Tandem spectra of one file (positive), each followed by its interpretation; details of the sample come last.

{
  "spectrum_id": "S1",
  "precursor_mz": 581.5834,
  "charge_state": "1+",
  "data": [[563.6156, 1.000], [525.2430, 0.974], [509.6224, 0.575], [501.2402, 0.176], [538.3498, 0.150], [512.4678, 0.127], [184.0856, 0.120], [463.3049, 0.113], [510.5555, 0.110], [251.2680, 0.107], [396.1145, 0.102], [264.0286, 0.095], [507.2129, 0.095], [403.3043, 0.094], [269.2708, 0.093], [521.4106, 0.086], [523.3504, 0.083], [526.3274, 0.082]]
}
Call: Ion formula probably C38H77O3+. This scan alone may not settle the call. RT = 4140 s

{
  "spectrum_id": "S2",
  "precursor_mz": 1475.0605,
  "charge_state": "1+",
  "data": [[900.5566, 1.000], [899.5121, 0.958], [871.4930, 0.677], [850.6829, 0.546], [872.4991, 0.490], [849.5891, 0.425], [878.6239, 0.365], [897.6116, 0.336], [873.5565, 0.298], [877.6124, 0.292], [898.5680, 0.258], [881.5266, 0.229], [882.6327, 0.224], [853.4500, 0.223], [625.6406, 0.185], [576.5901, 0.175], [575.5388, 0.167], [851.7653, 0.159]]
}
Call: Ion formula probably C81H154NO17P2+. This scan alone may not settle the call. Much of the strong signal is not assigned to this ion. RT = 4117 s

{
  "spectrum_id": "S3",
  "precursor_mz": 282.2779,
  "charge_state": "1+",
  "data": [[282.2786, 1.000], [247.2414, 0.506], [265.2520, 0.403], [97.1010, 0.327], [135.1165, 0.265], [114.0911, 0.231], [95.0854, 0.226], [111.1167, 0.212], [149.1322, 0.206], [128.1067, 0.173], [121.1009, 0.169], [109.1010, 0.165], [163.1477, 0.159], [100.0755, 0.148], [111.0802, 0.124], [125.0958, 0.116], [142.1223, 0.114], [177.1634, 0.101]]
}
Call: Tentatively the lipid FA 18:1 amide (C18H35NO, [M+H]+). (p = 0.53). RT = 4129 s.
Annotated peaks: 95.0854 C7H11+ | 97.1010 C7H13+ | 100.0755 C5H10NO+ | 109.1010 C8H13+ | 111.0802 C7H11O+ | 111.1167 C8H15+ | 114.0911 C6H12NO+ | 121.1009 C9H13+ | 125.0958 C8H13O+ | 128.1067 C7H14NO+ | 135.1165 C10H15+ | 142.1223 C8H16NO+ | 149.1322 C11H17+ | 247.2414 C18H31+ loss of H2O + NH3 | 265.2520 C18H33O+ loss of NH3 | 282.2786 C18H36NO+ precursor

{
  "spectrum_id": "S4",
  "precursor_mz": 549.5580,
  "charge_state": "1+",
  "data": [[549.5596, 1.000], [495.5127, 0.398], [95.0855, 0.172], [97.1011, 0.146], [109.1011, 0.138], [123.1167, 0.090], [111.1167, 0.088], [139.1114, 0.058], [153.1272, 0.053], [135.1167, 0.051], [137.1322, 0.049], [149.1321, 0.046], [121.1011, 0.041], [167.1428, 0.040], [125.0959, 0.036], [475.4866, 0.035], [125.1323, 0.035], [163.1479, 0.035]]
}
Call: Ion formula probably C37H73O2+. Another ion of the same compound would help confirm this. (p = 0.73). RT = 4104 s.
Annotated peaks: 95.0855 C7H11+ | 97.1011 C7H13+ | 109.1011 C8H13+ | 111.1167 C8H15+ | 121.1011 C9H13+ | 123.1167 C9H15+ | 125.0959 C8H13O+ | 125.1323 C9H17+ | 135.1167 C10H15+ | 137.1322 C10H17+ | 139.1114 C9H15O+ | 149.1321 C11H17+ | 153.1272 C10H17O+ | 163.1479 C12H19+ | 167.1428 C11H19O+ | 475.4866 C33H63O+ loss of C4H10O | 495.5127 C33H67O2+ loss of C4H6 | 549.5596 C37H73O2+ precursor

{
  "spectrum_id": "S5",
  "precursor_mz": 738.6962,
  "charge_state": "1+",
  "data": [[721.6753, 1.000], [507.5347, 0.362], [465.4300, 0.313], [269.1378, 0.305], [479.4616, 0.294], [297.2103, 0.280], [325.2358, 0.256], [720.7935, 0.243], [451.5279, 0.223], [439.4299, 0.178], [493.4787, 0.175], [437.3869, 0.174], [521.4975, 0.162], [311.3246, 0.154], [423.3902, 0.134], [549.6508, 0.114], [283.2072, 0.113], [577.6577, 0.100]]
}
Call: Ion formula probably C46H92NO5+. This scan alone may not settle the call. RT = 4077 s

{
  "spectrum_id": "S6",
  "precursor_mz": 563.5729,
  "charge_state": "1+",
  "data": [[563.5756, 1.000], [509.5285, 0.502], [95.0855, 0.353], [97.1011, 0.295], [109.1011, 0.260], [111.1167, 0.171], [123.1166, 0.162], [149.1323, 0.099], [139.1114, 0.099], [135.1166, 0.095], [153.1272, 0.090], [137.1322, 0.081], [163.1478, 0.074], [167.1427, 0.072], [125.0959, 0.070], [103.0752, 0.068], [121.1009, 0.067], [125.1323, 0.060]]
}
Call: Ion formula probably C38H75O2+. Another ion of the same compound would help confirm this. (p = 0.59). RT = 4141 s.
Annotated peaks: 95.0855 C7H11+ | 97.1011 C7H13+ | 103.0752 C5H11O2+ | 109.1011 C8H13+ | 111.1167 C8H15+ | 121.1009 C9H13+ | 123.1166 C9H15+ | 125.0959 C8H13O+ | 125.1323 C9H17+ | 135.1166 C10H15+ | 137.1322 C10H17+ | 139.1114 C9H15O+ | 149.1323 C11H17+ | 153.1272 C10H17O+ | 163.1478 C12H19+ | 167.1427 C11H19O+ | 509.5285 C34H69O2+ loss of C4H6 | 563.5756 C38H75O2+ precursor

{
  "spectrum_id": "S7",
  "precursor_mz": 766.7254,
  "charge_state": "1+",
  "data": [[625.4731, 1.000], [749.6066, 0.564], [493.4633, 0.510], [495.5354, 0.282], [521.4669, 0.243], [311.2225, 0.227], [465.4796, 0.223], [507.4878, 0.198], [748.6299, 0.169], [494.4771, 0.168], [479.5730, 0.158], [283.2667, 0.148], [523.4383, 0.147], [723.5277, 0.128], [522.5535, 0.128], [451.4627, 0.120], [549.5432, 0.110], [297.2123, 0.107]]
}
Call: Ion formula probably C48H96NO5+. Much of the strong signal is not assigned to this ion. RT = 4079 s

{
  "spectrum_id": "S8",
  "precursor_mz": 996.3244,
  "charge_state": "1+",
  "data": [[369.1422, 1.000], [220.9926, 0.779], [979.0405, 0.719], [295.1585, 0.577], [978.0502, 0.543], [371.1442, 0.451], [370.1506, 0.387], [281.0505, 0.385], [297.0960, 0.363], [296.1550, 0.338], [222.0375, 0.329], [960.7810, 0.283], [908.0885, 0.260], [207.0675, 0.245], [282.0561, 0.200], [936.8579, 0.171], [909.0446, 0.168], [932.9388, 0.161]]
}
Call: Likely siloxane background ion. This scan alone may not settle the call. (p = 0.93). RT = 4111 s

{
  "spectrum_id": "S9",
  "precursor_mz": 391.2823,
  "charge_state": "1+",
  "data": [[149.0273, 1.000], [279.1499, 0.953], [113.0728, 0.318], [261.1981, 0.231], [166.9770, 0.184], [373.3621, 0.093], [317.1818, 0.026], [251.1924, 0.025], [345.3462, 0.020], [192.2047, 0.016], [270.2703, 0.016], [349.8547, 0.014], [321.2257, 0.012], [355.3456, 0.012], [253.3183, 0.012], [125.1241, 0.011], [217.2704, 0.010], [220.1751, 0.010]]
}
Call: Ion formula probably C24H39O4+. This scan alone may not settle the call. Much of the strong signal is not assigned to this ion. RT = 4085 s

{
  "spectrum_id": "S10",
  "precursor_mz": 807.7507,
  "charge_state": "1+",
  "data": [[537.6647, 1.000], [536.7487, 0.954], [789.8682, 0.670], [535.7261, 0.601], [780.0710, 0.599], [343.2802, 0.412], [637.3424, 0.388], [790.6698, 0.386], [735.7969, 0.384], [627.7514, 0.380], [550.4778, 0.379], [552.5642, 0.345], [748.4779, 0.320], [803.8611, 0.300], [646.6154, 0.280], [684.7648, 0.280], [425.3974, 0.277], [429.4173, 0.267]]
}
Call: Ion formula probably C50H99N2O5+. Another ion of the same compound would help confirm this. RT = 4086 s

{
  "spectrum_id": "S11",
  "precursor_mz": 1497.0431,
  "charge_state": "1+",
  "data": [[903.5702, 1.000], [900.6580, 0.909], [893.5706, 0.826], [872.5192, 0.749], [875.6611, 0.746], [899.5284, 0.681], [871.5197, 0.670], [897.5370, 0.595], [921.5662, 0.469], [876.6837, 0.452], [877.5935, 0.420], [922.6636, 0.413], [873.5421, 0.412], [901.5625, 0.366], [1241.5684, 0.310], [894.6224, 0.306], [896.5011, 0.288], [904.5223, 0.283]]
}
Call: Ion formula probably C81H153NNaO17P2+. Another ion of the same compound would help confirm this. Much of the strong signal is not assigned to this ion. RT = 4091 s

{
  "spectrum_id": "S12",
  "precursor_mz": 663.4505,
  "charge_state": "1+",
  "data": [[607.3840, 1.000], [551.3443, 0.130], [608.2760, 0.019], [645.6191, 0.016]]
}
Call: Composition C42H64O4P+; not identified further. This scan alone may not settle the call. Much of the strong signal is not assigned to this ion. RT = 4087 s

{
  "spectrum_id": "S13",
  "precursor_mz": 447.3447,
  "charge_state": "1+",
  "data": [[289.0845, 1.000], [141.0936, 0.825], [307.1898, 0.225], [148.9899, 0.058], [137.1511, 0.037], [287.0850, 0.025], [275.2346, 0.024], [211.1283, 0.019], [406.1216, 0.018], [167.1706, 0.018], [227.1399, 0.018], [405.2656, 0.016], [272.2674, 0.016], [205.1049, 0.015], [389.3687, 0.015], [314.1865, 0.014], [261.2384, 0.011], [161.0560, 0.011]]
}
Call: Ion formula probably C28H47O4+. Much of the strong signal is not assigned to this ion. RT = 4085 s

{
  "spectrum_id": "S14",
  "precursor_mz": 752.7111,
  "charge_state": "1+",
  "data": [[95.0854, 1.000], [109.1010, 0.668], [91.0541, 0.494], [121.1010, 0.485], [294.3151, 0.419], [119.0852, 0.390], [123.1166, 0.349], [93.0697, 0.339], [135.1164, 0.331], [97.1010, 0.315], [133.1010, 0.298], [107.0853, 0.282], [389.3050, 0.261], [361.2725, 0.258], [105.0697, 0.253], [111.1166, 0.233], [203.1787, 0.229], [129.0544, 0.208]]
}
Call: Ion formula probably C47H94NO5+. This scan alone may not settle the call. (p = 0.82). RT = 4111 s.
Annotated peaks: 91.0541 C7H7+ | 93.0697 C7H9+ | 95.0854 C7H11+ | 97.1010 C7H13+ | 105.0697 C8H9+ | 107.0853 C8H11+ | 109.1010 C8H13+ | 111.1166 C8H15+ | 119.0852 C9H11+ | 121.1010 C9H13+ | 123.1166 C9H15+ | 129.0544 C6H9O3+ | 133.1010 C10H13+ | 135.1164 C10H15+ | 203.1787 C15H23+ | 294.3151 C20H40N+ | 361.2725 C23H37O3+ | 389.3050 C25H41O3+

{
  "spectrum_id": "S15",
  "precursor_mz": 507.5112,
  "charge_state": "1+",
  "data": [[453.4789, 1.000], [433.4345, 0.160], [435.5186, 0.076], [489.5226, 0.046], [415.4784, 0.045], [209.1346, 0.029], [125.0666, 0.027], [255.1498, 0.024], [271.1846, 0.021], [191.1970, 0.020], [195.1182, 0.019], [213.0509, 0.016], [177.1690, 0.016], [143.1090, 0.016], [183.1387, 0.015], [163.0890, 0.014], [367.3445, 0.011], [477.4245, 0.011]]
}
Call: Ion formula probably C34H67O2+. This scan alone may not settle the call. RT = 4137 s

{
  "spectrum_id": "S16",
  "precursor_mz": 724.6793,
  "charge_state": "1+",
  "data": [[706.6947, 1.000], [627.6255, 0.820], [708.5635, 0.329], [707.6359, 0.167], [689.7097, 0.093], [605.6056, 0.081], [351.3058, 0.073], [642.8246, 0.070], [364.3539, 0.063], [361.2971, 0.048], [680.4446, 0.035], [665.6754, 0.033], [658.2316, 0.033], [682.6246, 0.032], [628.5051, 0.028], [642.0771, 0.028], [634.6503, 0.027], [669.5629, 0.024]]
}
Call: Ion formula probably C45H90NO5+. RT = 4098 s

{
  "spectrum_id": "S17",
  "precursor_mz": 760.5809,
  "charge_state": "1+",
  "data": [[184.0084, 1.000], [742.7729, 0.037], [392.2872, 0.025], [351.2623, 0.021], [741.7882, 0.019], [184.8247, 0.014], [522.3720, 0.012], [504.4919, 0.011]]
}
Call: Composition C42H83NO8P+; not identified further. RT = 4115 s

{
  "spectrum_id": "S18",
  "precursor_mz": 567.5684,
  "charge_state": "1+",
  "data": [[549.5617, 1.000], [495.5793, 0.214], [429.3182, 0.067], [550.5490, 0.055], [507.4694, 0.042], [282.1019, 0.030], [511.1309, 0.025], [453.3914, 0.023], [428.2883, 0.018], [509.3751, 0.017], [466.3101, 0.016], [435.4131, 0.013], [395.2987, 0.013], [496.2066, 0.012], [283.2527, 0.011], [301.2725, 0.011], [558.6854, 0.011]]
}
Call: Ion formula probably C37H75O3+. (p = 0.77). RT = 4104 s.
Annotated peaks: 549.5617 C37H73O2+ loss of H2O

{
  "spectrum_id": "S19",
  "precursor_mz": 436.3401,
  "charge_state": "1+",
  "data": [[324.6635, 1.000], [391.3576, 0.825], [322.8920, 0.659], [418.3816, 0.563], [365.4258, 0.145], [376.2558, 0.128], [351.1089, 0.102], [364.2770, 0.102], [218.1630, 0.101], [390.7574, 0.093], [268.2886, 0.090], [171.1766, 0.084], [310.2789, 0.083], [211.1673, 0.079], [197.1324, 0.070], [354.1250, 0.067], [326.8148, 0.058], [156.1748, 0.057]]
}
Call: Ion formula probably C26H46NO4+. Much of the strong signal is not assigned to this ion. RT = 4083 s

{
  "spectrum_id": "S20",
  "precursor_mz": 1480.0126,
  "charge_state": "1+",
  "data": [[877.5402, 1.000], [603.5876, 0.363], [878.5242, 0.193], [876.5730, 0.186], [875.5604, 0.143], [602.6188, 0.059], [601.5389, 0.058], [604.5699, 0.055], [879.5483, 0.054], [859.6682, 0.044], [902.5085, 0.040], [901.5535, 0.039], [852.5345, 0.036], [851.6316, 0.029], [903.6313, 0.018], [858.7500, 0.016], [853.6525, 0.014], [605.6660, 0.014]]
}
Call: Ion formula probably C81H150NaO17P2+. This scan alone may not settle the call. Much of the strong signal is not assigned to this ion. RT = 4092 s

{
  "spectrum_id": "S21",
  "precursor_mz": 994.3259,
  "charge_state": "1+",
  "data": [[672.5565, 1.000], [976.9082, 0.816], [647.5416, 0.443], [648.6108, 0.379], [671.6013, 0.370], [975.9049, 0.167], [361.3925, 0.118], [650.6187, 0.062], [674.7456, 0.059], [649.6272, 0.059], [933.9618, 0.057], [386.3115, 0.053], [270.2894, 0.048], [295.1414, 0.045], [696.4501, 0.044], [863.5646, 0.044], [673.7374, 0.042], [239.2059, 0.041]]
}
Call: Likely siloxane background ion. This scan alone may not settle the call. (p = 0.93). RT = 4111 s

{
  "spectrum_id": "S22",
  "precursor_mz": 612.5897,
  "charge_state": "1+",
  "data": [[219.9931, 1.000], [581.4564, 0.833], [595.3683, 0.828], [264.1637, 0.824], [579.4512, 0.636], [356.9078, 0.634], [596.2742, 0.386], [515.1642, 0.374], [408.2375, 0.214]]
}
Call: Ion C38H78NO4+, likely [M+NH4]+ of C38H74O4; structure open. RT = 4133 s

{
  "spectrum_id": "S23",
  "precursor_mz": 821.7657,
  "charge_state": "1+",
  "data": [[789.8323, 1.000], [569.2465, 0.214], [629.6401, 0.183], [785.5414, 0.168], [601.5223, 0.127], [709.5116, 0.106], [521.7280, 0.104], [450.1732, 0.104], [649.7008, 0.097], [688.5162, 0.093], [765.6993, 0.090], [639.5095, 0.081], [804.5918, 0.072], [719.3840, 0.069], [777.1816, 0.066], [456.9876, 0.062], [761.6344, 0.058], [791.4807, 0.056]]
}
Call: Ion formula probably C51H101N2O5+. Another ion of the same compound would help confirm this. RT = 4119 s

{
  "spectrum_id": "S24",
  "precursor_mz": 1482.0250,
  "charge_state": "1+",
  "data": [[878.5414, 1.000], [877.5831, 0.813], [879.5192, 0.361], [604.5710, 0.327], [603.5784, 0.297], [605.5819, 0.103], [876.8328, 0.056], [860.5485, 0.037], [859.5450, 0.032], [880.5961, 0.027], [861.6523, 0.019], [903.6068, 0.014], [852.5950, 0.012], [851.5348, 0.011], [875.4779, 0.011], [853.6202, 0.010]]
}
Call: Ion formula probably C81H150NaO17P2+. The selected precursor is its M+2 isotope peak. RT = 4095 s

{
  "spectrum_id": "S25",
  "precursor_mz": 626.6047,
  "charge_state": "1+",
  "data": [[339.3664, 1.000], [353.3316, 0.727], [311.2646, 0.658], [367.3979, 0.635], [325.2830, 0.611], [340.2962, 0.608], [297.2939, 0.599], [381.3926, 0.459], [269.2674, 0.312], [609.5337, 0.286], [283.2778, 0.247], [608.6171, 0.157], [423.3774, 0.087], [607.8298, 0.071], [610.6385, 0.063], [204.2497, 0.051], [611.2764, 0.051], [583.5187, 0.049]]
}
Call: Ion formula probably C39H80NO4+. This scan alone may not settle the call. Much of the strong signal is not assigned to this ion. RT = 4113 s

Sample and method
Source: Mus musculus
Instrument: LTQ Orbitrap Velos
Method: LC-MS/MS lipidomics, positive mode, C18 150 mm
Extract: MPLEx chloroform/methanol, lipid phase
Material: brain cortex
Strain: C57BL/6J
Time: 4 days
Treatment: wild-type West Nile virus
Study: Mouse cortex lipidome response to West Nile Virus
Tags: omics, lipidomics, WNV
MassIVE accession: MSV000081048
